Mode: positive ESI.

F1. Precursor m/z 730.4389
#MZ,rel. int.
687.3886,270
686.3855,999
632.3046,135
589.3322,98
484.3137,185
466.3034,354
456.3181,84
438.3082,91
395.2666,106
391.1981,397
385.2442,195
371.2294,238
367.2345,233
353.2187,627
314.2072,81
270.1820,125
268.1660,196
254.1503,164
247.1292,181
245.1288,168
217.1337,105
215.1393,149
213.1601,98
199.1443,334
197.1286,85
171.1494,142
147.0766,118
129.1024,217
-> Low-mass fragments fit 171.1494 C9H19N2O+, 147.0766 C5H11N2O3+. Formula: undetermined. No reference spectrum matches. tR 2.6 min.

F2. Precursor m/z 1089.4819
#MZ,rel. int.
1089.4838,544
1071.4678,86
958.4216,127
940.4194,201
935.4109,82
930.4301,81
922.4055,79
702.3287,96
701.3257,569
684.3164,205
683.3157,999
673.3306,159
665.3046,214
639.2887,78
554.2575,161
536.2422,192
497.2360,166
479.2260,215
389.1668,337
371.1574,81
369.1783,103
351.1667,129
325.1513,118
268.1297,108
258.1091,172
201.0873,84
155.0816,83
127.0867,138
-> Low-mass fragments fit 155.0816 C7H11N2O2+, 127.0867 C6H11N2O+. Formula: undetermined. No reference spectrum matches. tR 2.1 min.

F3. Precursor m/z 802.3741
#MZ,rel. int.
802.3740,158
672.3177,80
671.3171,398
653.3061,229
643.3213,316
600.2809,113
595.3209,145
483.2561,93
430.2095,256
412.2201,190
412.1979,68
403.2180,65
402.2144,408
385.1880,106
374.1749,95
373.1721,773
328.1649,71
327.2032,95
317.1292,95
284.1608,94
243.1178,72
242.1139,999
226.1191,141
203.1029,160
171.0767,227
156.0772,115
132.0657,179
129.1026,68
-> Low-mass fragments fit 171.0767 C7H11N2O3+, 156.0772 C6H10N3O2+, 132.0657 C5H10NO3+. Formula: undetermined. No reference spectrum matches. tR 2.3 min.

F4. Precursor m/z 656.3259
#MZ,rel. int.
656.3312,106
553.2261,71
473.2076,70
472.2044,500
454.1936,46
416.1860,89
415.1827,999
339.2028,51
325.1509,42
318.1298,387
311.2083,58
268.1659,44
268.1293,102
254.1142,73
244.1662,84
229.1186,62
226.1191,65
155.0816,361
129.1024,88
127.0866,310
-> Low-mass fragments fit 155.0816 C7H11N2O2+, 127.0866 C6H11N2O+. Formula: undetermined. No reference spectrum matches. tR 1.4 min.

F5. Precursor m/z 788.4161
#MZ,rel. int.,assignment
412.2559,72,
384.2609,233,
378.1704,92,
377.1672,999,
359.1566,492,
341.1458,72,
300.1754,48,
299.1717,643,C13H23N4O4+
282.1447,43,
272.1245,216,C11H18N3O5+
242.1502,277,C11H20N3O3+
225.1234,60,C11H17N2O3+
207.0977,101,C7H15N2O5+
189.0871,171,C7H13N2O4+
171.0765,111,C7H11N2O3+
-> Ion formula probably C36H59N7NaO11+. This ion alone may not settle the call. tR 2.3 min.

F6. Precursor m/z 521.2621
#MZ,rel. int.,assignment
417.2286,64,
416.2259,316,C18H32N4O7+•
399.1990,165,C18H29N3O7+•
367.6875,163,
367.1855,396,C18H27N2O6+
356.1934,63,
352.1505,95,C16H22N3O6+
314.1717,115,C14H24N3O5+
313.1870,50,
285.1923,265,C13H25N4O3+
243.1540,83,
242.1502,999,C11H20N3O3+
211.1444,192,C11H19N2O2+
200.1032,88,C8H14N3O3+
186.1321,48,
185.1287,506,C9H17N2O2+
183.1496,80,C10H19N2O+
175.1192,116,C6H15N4O2+
171.0767,223,C7H11N2O3+
158.1373,48,
157.1338,515,C8H17N2O+
155.0815,55,C7H11N2O2+
143.0815,57,C6H11N2O2+
136.0758,86,C8H10NO+
129.1024,216,
129.0659,48,C5H9N2O2+
120.0810,131,C8H10N+
110.0715,97,C5H8N3+
-> C25H37N4O8+; most likely C25H36N4O8 as [M+H]+. No structure assigned. A better scan would help confirm this. tR 2.2 min.

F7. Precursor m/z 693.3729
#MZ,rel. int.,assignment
693.3719,572,C35H49N8O7+ precursor
676.3483,111,C35H46N7O7+
594.3032,167,C30H40N7O6+
561.3188,182,C31H41N6O4+
533.3240,118,
491.2481,157,
490.2456,560,C27H32N5O4+
466.2090,398,C24H28N5O5+
462.2497,190,
449.1827,410,C24H25N4O5+
415.2547,200,
414.2505,999,
343.1774,308,C18H23N4O3+
335.1585,122,
334.1555,670,C20H20N3O2+
306.1604,807,C19H20N3O+
289.1342,287,C19H17N2O+
280.1293,203,C13H18N3O4+
267.1816,198,C13H23N4O2+
228.1710,629,C11H22N3O2+
226.1188,206,C10H16N3O3+
211.1442,151,C11H19N2O2+
183.1496,129,C10H19N2O+
171.0766,103,C7H11N2O3+
159.0916,147,C10H11N2+
133.0610,105,C4H9N2O3+
129.1023,899,
120.0809,154,C8H10N+
-> Ion formula probably C35H49N8O7+. tR 2.8 min.

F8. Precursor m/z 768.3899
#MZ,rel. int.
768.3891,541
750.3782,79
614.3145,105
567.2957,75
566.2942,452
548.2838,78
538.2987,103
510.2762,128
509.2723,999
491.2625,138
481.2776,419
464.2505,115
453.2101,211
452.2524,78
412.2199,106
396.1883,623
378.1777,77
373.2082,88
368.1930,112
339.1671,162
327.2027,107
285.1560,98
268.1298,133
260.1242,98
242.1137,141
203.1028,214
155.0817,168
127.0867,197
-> Low-mass fragments fit 155.0817 C7H11N2O2+, 127.0867 C6H11N2O+. Formula: undetermined. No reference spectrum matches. tR 1.7 min.

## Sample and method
Source: Bacillus sp. BC15
Mass spectrometer: Q Exactive
Preparation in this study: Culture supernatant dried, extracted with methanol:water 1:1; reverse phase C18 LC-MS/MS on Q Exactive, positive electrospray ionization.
Medium: R2A
Extract: methanol-water (1:1)
Strain: Bacillus sp. BC15
Method: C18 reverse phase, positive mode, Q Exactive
Material: culture supernatant
Data set: Populus trees 153 microbial isolates
